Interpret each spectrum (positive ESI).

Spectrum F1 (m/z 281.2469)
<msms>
<peak mz="57.0703" intensity="100" assignment="C4H9+"/>
<peak mz="71.0861" intensity="90" assignment="C5H11+"/>
<peak mz="69.0703" intensity="82" assignment="C5H9+"/>
<peak mz="81.0701" intensity="68" assignment="C6H9+"/>
<peak mz="95.0857" intensity="65" assignment="C7H11+ (C11H22O2 lost)"/>
<peak mz="83.0860" intensity="54" assignment="C6H11+ (C12H22O2 lost)"/>
<peak mz="55.0549" intensity="53" assignment="C4H7+"/>
<peak mz="67.0547" intensity="49" assignment="C5H7+"/>
<peak mz="43.0550" intensity="47" assignment="C3H7+"/>
<peak mz="97.1011" intensity="35" assignment="C7H13+ (C11H20O2 lost)"/>
<peak mz="109.1009" intensity="26" assignment="C8H13+ (C10H20O2 lost)"/>
<peak mz="85.1017" intensity="15" assignment="C6H13+ (C12H20O2 lost)"/>
<peak mz="107.0852" intensity="15" assignment="C8H11+ (C10H22O2 lost)"/>
<peak mz="123.1163" intensity="12" assignment="C9H15+ (C9H18O2 lost)"/>
<peak mz="91.0545" intensity="11" assignment="C7H7+ (C11H26O2 lost)"/>
<peak mz="93.0700" intensity="11" assignment="C7H9+ (C11H24O2 lost)"/>
<peak mz="41.0395" intensity="10" assignment="C3H5+"/>
<peak mz="133.1010" intensity="8" assignment="C10H13+ (C8H20O2 lost)"/>
<peak mz="147.1157" intensity="8" assignment="C11H15+ (C7H18O2 lost)"/>
<peak mz="105.0703" intensity="7" assignment="C8H9+ (C10H24O2 lost)"/>
<peak mz="119.0854" intensity="7" assignment="C9H11+ (C9H22O2 lost)"/>
<peak mz="111.1173" intensity="7" assignment="C8H15+ (C10H18O2 lost)"/>
</msms>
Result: Ion formula C18H33O2+; adduct and structure open. This scan alone may not settle the call.

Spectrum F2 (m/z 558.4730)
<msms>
<peak mz="281.2459" intensity="100" assignment="C18H33O2+"/>
<peak mz="263.2355" intensity="33" assignment="C18H31O+"/>
<peak mz="245.2249" intensity="18" assignment="C18H29+"/>
<peak mz="97.1017" intensity="16" assignment="C7H13+"/>
<peak mz="95.0855" intensity="11" assignment="C7H11+"/>
<peak mz="83.0856" intensity="11" assignment="C6H11+"/>
<peak mz="111.1165" intensity="10" assignment="C8H15+"/>
<peak mz="57.0703" intensity="8" assignment="C4H9+"/>
<peak mz="125.1319" intensity="8" assignment="C9H17+"/>
<peak mz="165.1254" intensity="7"/>
<peak mz="207.1734" intensity="7" assignment="C14H23O+"/>
<peak mz="189.1638" intensity="7" assignment="C14H21+"/>
<peak mz="155.1417" intensity="6" assignment="C10H19O+"/>
<peak mz="253.2514" intensity="6" assignment="C17H33O+"/>
<peak mz="69.0704" intensity="6" assignment="C5H9+"/>
<peak mz="141.1269" intensity="5" assignment="C9H17O+"/>
<peak mz="282.2493" intensity="5"/>
<peak mz="81.0697" intensity="5" assignment="C6H9+"/>
<peak mz="193.1573" intensity="5" assignment="C13H21O+"/>
<peak mz="71.0857" intensity="5" assignment="C5H11+"/>
<peak mz="139.1477" intensity="4" assignment="C10H19+"/>
<peak mz="179.1421" intensity="4" assignment="C12H19O+"/>
</msms>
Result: Likely formula C32H60O6 ([M+NH4]+, ion C32H64NO6+).

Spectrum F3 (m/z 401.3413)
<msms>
<peak mz="383.3296" intensity="100" assignment="C27H43O+ (H2O lost)"/>
<peak mz="97.0645" intensity="80" assignment="C6H9O+"/>
<peak mz="401.3397" intensity="67" assignment="precursor"/>
<peak mz="177.1261" intensity="64" assignment="C12H17O+"/>
<peak mz="365.3186" intensity="20" assignment="C27H41+ (2 H2O lost)"/>
<peak mz="149.0954" intensity="17" assignment="C10H13O+"/>
<peak mz="81.0696" intensity="15" assignment="C6H9+"/>
<peak mz="95.0845" intensity="14" assignment="C7H11+"/>
<peak mz="57.0702" intensity="13" assignment="C4H9+"/>
<peak mz="83.0854" intensity="12" assignment="C6H11+"/>
<peak mz="207.2085" intensity="12" assignment="C15H27+ (C12H18O2 lost)"/>
<peak mz="109.0645" intensity="12" assignment="C7H9O+"/>
<peak mz="271.2054" intensity="10" assignment="C19H27O+ (C8H18O lost)"/>
<peak mz="109.1011" intensity="10" assignment="C8H13+"/>
<peak mz="147.1161" intensity="9" assignment="C11H15+"/>
<peak mz="97.1011" intensity="9" assignment="C7H13+"/>
<peak mz="69.0694" intensity="9" assignment="C5H9+"/>
<peak mz="125.0595" intensity="9" assignment="C7H9O2+"/>
<peak mz="257.1880" intensity="9" assignment="C18H25O+ (C9H20O lost)"/>
<peak mz="71.0857" intensity="8" assignment="C5H11+"/>
<peak mz="159.1151" intensity="8" assignment="C12H15+"/>
<peak mz="215.1400" intensity="8"/>
</msms>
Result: [M+H]+ of C27H44O2; best candidate, uncertain: 7-alpha-hydroxy-4-cholesten-3-one, CC(C)CCCC(C)C1CCC2C3C(O)CC4=CC(=O)CCC4(C)C3CCC12C. Likely class: Steroids and steroid derivatives.
Structure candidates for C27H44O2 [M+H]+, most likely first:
  7-alpha-hydroxy-4-cholesten-3-one, CC(C)CCCC(C)C1CCC2C3C(O)CC4=CC(=O)CCC4(C)C3CCC12C, p=0.51
  CC(C)CCCC(C)C1CC(O)C2C3CC=C4CC(=O)CCC4(C)C3CCC12C, p=0.07
  CC(C)CCCC(C)C1CCC2C3CCC4=CC(=O)CCC4(C)C3C(O)CC12C, p=0.05
  CC(C)CCCC(C)C1CCC2C3CC(O)C4=CC(=O)CCC4(C)C3CCC12C, p=0.05
  alfacalcidol, C=C1C(=CC=C2CCCC3(C)C2CCC3C(C)CCCC(C)C)CC(O)CC1O, p=0.04
  none of these, p=0.28

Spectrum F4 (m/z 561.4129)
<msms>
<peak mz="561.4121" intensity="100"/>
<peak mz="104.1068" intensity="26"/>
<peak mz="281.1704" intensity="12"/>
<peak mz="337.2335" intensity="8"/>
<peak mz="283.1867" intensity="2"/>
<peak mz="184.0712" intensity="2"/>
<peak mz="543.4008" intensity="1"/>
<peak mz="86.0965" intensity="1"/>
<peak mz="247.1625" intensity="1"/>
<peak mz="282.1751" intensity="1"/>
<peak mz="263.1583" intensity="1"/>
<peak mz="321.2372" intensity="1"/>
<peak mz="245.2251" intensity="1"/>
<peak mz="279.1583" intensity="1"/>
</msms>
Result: Low-mass fragments fit 104.1068 C5H14NO+, 86.0965 C5H12N+. Commonly read as 104.1068 (choline), though other structures fit. Ranked ion formulas (unconfirmed): C29H57N2O8+, score 0.44. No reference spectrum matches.

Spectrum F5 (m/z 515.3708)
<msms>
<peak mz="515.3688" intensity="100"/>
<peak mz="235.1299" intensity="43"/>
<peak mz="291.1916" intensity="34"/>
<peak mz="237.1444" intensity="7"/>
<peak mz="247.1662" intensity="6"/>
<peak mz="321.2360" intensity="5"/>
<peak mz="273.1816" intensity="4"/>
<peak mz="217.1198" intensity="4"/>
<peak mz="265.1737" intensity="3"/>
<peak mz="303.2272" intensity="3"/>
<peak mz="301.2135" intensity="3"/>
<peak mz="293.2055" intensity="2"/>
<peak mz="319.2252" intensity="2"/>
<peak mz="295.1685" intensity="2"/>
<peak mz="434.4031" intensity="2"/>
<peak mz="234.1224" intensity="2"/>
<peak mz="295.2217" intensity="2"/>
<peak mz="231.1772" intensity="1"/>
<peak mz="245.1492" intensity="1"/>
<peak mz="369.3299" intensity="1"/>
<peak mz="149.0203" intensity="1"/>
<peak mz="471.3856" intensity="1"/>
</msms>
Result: Ranked ion formulas (unconfirmed): C27H51N2O7+, score 0.27. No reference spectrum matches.

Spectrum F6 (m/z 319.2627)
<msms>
<peak mz="121.1006" intensity="100" assignment="C9H13+ (C12H22O2 lost)"/>
<peak mz="81.0699" intensity="73" assignment="C6H9+"/>
<peak mz="67.0547" intensity="71" assignment="C5H7+"/>
<peak mz="93.0699" intensity="67" assignment="C7H9+"/>
<peak mz="107.0854" intensity="61" assignment="C8H11+"/>
<peak mz="95.0856" intensity="58" assignment="C7H11+"/>
<peak mz="319.2623" intensity="53" assignment="precursor"/>
<peak mz="119.0854" intensity="46" assignment="C9H11+"/>
<peak mz="133.1007" intensity="45" assignment="C10H13+ (C11H22O2 lost)"/>
<peak mz="287.2361" intensity="42" assignment="C20H31O+ (CH4O lost)"/>
<peak mz="135.1165" intensity="41" assignment="C10H15+ (C11H20O2 lost)"/>
<peak mz="105.0698" intensity="41" assignment="C8H9+"/>
<peak mz="109.1010" intensity="41" assignment="C8H13+"/>
<peak mz="245.2253" intensity="38" assignment="C18H29+ (C3H6O2 lost)"/>
<peak mz="269.2249" intensity="37" assignment="C20H29+ (CH6O2 lost)"/>
<peak mz="147.1161" intensity="36" assignment="C11H15+ (C10H20O2 lost)"/>
<peak mz="69.0701" intensity="34" assignment="C5H9+"/>
<peak mz="161.1313" intensity="33" assignment="C12H17+ (C9H18O2 lost)"/>
<peak mz="177.1626" intensity="29" assignment="C13H21+ (C8H14O2 lost)"/>
<peak mz="175.1466" intensity="29" assignment="C13H19+ (C8H16O2 lost)"/>
<peak mz="203.1783" intensity="28" assignment="C15H23+ (C6H12O2 lost)"/>
<peak mz="163.1472" intensity="27" assignment="C12H19+ (C9H16O2 lost)"/>
</msms>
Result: Tentatively the lipid FA 20:3;O methyl ester (C21H36O3, [M+H-H2O]+).

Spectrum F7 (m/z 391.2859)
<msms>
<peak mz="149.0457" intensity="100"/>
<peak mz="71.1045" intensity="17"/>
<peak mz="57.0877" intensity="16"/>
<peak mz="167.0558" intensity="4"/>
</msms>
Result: Likely siloxane background ion.

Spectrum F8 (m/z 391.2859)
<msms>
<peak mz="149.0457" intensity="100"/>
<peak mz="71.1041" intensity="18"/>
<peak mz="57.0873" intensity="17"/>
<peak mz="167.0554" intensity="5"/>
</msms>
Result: Likely siloxane background ion.

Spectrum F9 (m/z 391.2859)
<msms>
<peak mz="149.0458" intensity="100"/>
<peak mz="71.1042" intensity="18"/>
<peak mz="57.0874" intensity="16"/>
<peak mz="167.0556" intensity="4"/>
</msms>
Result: Likely siloxane background ion.

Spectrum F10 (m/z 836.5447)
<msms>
<peak mz="836.5434" intensity="100" assignment="precursor"/>
<peak mz="184.0718" intensity="23"/>
<peak mz="777.4639" intensity="19" assignment="C41H71NaO10P+ (C3H9N lost)"/>
<peak mz="653.4728" intensity="12"/>
<peak mz="818.5869" intensity="4"/>
<peak mz="86.0964" intensity="3" assignment="C5H12N+"/>
<peak mz="678.4651" intensity="3"/>
<peak mz="718.4988" intensity="2"/>
<peak mz="800.5775" intensity="2"/>
<peak mz="778.4704" intensity="2"/>
<peak mz="654.4754" intensity="1"/>
<peak mz="104.1068" intensity="1" assignment="C5H14NO+"/>
<peak mz="818.5250" intensity="1" assignment="C44H78NNaO9P+ (H2O lost)"/>
<peak mz="146.9810" intensity="1"/>
<peak mz="819.5887" intensity="1"/>
<peak mz="185.0799" intensity="1"/>
</msms>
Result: Ion formula probably C44H80NNaO10P+. Another ion of the same compound would help confirm this.

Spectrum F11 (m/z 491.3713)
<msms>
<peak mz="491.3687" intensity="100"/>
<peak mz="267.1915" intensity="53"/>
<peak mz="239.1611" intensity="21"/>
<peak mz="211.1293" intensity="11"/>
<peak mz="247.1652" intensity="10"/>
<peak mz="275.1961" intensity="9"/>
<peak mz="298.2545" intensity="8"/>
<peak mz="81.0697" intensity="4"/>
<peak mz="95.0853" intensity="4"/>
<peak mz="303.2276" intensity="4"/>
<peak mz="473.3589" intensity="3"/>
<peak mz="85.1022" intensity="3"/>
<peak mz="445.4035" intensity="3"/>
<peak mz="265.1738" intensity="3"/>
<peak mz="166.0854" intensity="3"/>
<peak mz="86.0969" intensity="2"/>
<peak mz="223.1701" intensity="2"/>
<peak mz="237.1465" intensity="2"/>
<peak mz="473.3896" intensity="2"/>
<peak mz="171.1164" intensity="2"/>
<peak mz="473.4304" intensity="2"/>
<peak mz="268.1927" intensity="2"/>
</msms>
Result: Low-mass fragments fit 95.0853 C7H11+, 85.1022 C6H13+, 81.0697 C6H9+. Ranked ion formulas (unconfirmed): C25H51N2O7+, score 0.12. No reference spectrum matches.

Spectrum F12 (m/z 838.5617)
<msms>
<peak mz="838.5537" intensity="100" assignment="precursor"/>
<peak mz="184.0724" intensity="83" assignment="C5H15NO4P+"/>
<peak mz="802.5358" intensity="45" assignment="C46H77NO8P+ (2 H2O lost)"/>
<peak mz="820.5468" intensity="37" assignment="C46H79NO9P+ (H2O lost)"/>
<peak mz="779.4769" intensity="17" assignment="C43H72O10P+ (C3H9N lost)"/>
<peak mz="655.4836" intensity="9"/>
<peak mz="803.5369" intensity="7"/>
<peak mz="86.0962" intensity="5" assignment="C5H12N+"/>
<peak mz="821.5500" intensity="4"/>
<peak mz="670.4413" intensity="3" assignment="C36H65NO8P+ (C10H16O2 lost)"/>
<peak mz="185.0760" intensity="2"/>
<peak mz="515.3638" intensity="2"/>
<peak mz="124.9986" intensity="2"/>
<peak mz="104.1078" intensity="2"/>
</msms>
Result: Ion formula probably C46H81NO10P+.

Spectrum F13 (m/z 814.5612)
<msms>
<peak mz="184.0723" intensity="100" assignment="C5H15NO4P+"/>
<peak mz="778.5370" intensity="60" assignment="C44H77NO8P+ (2 H2O lost)"/>
<peak mz="796.5474" intensity="45" assignment="C44H79NO9P+ (H2O lost)"/>
<peak mz="814.5550" intensity="27" assignment="precursor"/>
<peak mz="646.4057" intensity="20" assignment="C33H61NO9P+ (C11H20O lost)"/>
<peak mz="779.5385" intensity="9"/>
<peak mz="797.5522" intensity="6"/>
<peak mz="86.0960" intensity="3"/>
<peak mz="647.4086" intensity="2"/>
</msms>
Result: Ion formula probably C44H81NO10P+. Likely class: Glycerophospholipids.

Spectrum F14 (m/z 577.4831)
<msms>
<peak mz="577.4794" intensity="100" assignment="precursor"/>
<peak mz="559.4683" intensity="63" assignment="C36H63O4+ (H2O lost)"/>
<peak mz="279.2299" intensity="31" assignment="C18H31O2+"/>
<peak mz="81.0696" intensity="21" assignment="C6H9+"/>
<peak mz="165.1268" intensity="20" assignment="C11H17O+"/>
<peak mz="541.4582" intensity="17" assignment="C36H61O3+ (2 H2O lost)"/>
<peak mz="95.0851" intensity="16" assignment="C7H11+"/>
<peak mz="429.3710" intensity="16" assignment="C29H49O2+ (C7H16O3 lost)"/>
<peak mz="69.0709" intensity="15" assignment="C5H9+"/>
<peak mz="97.1015" intensity="14" assignment="C7H13+"/>
<peak mz="147.1169" intensity="14" assignment="C11H15+"/>
<peak mz="263.2341" intensity="14" assignment="C18H31O+"/>
<peak mz="83.0858" intensity="13" assignment="C6H11+"/>
<peak mz="560.4761" intensity="11"/>
<peak mz="447.3799" intensity="10" assignment="C29H51O3+ (C7H14O2 lost)"/>
<peak mz="123.1166" intensity="10" assignment="C9H15+"/>
<peak mz="405.3727" intensity="10" assignment="C27H49O2+ (C9H16O3 lost)"/>
<peak mz="109.1019" intensity="9" assignment="C8H13+"/>
<peak mz="113.0965" intensity="9" assignment="C7H13O+"/>
<peak mz="85.1013" intensity="9" assignment="C6H13+"/>
<peak mz="139.1095" intensity="9"/>
<peak mz="171.1015" intensity="8" assignment="C9H15O3+"/>
</msms>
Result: Ion formula probably C36H65O5+.

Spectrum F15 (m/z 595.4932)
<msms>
<peak mz="559.4709" intensity="100" assignment="C36H63O4+ (2 H2O lost)"/>
<peak mz="577.4785" intensity="82" assignment="C36H65O5+ (H2O lost)"/>
<peak mz="74.0970" intensity="80"/>
<peak mz="405.3705" intensity="54" assignment="C27H49O2+ (C9H18O4 lost)"/>
<peak mz="279.2300" intensity="33" assignment="C18H31O2+"/>
<peak mz="447.3793" intensity="24" assignment="C29H51O3+ (C7H16O3 lost)"/>
<peak mz="316.2000" intensity="22"/>
<peak mz="109.1009" intensity="21" assignment="C8H13+"/>
<peak mz="541.4597" intensity="21" assignment="C36H61O3+ (3 H2O lost)"/>
<peak mz="81.0699" intensity="20" assignment="C6H9+"/>
<peak mz="75.1000" intensity="19"/>
<peak mz="57.0704" intensity="18" assignment="C4H9+"/>
<peak mz="463.3751" intensity="18" assignment="C29H51O4+ (C7H16O2 lost)"/>
<peak mz="97.1008" intensity="17" assignment="C7H13+"/>
<peak mz="171.1006" intensity="17" assignment="C9H15O3+"/>
<peak mz="429.3695" intensity="17"/>
<peak mz="113.0962" intensity="15" assignment="C7H13O+"/>
<peak mz="155.1063" intensity="14" assignment="C9H15O2+"/>
<peak mz="560.4725" intensity="14"/>
<peak mz="71.0858" intensity="13" assignment="C5H11+"/>
<peak mz="121.1012" intensity="13" assignment="C9H13+"/>
<peak mz="263.2372" intensity="12" assignment="C18H31O+"/>
</msms>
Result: Ion formula probably C36H67O6+.
Structure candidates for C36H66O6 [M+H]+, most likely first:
  CCCCCCC1C=CC(CCCCCCCC(=O)O)C(C(O)C(O)CCCCCCCC(=O)O)C1CCCCCC (in silico), p=0.13
  CCCCCCC(O)CC=CCCCCCCC(C(=O)O)C(=CCC(O)CCCCCC)CCCCCCCC(=O)O, p=0.04
  CCCCCCC(O)CC=CCCCCCCC(C(=O)O)C(=CCCCCCCCCO)CCCCCCCC(=O)O, p=0.04
  none of these, p=0.79

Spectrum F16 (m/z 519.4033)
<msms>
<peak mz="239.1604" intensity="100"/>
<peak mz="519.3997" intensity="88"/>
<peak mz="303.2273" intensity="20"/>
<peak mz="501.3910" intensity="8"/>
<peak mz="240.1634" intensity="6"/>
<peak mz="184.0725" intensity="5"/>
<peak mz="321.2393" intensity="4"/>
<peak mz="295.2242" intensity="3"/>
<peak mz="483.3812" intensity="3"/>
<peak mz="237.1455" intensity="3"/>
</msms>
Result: Ranked ion formulas (unconfirmed): C27H55N2O7+, score 0.12. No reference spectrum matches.

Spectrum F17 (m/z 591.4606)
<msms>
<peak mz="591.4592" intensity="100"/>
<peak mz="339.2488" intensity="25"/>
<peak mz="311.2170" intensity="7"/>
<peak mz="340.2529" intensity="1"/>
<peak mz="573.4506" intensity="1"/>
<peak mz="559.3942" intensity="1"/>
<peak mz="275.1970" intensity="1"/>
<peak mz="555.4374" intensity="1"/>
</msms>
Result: No formula scored well. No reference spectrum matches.

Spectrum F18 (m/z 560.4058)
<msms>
<peak mz="501.3297" intensity="100" assignment="C25H51NaO6P+ (C3H9N lost)"/>
<peak mz="104.1068" intensity="84" assignment="C5H14NO+"/>
<peak mz="560.4023" intensity="78" assignment="precursor"/>
<peak mz="86.0962" intensity="16" assignment="C5H12N+"/>
<peak mz="502.3340" intensity="7"/>
<peak mz="100.1119" intensity="5" assignment="C6H14N+"/>
<peak mz="95.0860" intensity="2"/>
</msms>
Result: Likely the lipid LPC O-20:0 (C28H60NO6P, [M+Na]+).

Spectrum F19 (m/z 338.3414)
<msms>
<peak mz="83.0857" intensity="100" assignment="C6H11+"/>
<peak mz="69.0702" intensity="92" assignment="C5H9+"/>
<peak mz="57.0703" intensity="87" assignment="C4H9+"/>
<peak mz="97.1012" intensity="83" assignment="C7H13+"/>
<peak mz="71.0860" intensity="54" assignment="C5H11+"/>
<peak mz="81.0700" intensity="46" assignment="C6H9+"/>
<peak mz="95.0858" intensity="45" assignment="C7H11+"/>
<peak mz="135.1165" intensity="34" assignment="C10H15+"/>
<peak mz="100.0758" intensity="31" assignment="C5H10NO+"/>
<peak mz="43.0548" intensity="31" assignment="C3H7+"/>
<peak mz="111.1164" intensity="31" assignment="C8H15+"/>
<peak mz="114.0913" intensity="29" assignment="C6H12NO+"/>
<peak mz="85.1013" intensity="29" assignment="C6H13+"/>
<peak mz="109.1011" intensity="27" assignment="C8H13+"/>
<peak mz="55.0545" intensity="27" assignment="C4H7+"/>
<peak mz="121.1008" intensity="24" assignment="C9H13+"/>
<peak mz="149.1316" intensity="22" assignment="C11H17+ (C11H27NO lost)"/>
<peak mz="338.3407" intensity="20" assignment="precursor"/>
<peak mz="97.0649" intensity="19" assignment="C6H9O+"/>
<peak mz="111.0803" intensity="19" assignment="C7H11O+"/>
<peak mz="67.0548" intensity="18" assignment="C5H7+"/>
<peak mz="123.1166" intensity="18" assignment="C9H15+"/>
</msms>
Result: Likely formula C22H43NO ([M+H]+, ion C22H44NO+). Likely class: Fatty Acyls.

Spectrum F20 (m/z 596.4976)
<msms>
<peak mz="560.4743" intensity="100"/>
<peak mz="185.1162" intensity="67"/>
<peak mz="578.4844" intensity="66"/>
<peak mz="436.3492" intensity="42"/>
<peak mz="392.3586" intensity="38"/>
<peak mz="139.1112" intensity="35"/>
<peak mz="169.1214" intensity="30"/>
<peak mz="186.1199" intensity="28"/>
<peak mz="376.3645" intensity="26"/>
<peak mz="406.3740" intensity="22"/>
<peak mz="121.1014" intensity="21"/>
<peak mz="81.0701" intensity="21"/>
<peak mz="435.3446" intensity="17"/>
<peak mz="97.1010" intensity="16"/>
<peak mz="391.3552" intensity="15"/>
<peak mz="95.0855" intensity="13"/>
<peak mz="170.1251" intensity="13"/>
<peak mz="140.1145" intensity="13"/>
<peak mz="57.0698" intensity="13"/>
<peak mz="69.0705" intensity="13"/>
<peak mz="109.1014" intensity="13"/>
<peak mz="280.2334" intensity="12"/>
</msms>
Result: Ion formula probably C36H67O6+. The selected precursor is its M+1 isotope peak.

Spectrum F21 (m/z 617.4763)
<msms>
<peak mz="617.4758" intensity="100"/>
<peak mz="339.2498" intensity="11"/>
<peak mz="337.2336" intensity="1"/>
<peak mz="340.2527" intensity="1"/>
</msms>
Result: Likely formula C36H66O6 ([M+Na]+, ion C36H66NaO6+). Another ion of the same compound would help confirm this.

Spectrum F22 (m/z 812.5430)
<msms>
<peak mz="812.5407" intensity="100" assignment="precursor"/>
<peak mz="753.4662" intensity="27" assignment="C39H71NaO10P+ (C3H9N lost)"/>
<peak mz="629.4727" intensity="12"/>
<peak mz="184.0723" intensity="8"/>
<peak mz="86.0966" intensity="4" assignment="C5H12N+"/>
<peak mz="754.4711" intensity="3"/>
<peak mz="630.4705" intensity="1"/>
<peak mz="146.9823" intensity="1"/>
<peak mz="794.5234" intensity="1"/>
</msms>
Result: Tentatively the lipid PC 34:2;O2 (C42H80NO10P, [M+Na]+).

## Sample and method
Organism or sample type: Homo sapiens
MS platform: 6545 Q-TOF LC/MS
Data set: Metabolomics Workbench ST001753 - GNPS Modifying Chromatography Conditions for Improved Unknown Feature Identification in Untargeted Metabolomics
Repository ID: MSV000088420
